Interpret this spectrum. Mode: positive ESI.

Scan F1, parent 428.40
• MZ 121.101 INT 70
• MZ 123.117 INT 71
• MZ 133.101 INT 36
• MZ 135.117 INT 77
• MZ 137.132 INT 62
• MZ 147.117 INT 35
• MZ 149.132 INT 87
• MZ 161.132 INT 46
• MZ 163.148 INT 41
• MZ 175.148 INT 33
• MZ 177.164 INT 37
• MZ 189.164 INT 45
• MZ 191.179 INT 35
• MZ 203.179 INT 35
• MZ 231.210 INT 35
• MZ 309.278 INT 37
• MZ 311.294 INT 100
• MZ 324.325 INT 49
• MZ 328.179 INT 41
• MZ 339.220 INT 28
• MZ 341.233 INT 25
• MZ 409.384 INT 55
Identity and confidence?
Low-mass fragments fit 147.117 C11H15+, 135.117 C10H15+, 133.101 C10H13+, 123.117 C9H15+, 121.101 C9H13+. Retention 53.3 min.

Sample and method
Organism: Theonella swinhoei
Mass spectrometer: Q Exactive
Preparation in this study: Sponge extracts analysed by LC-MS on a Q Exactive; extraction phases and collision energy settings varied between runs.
Title: Theonella swinhoei (white chemotype)
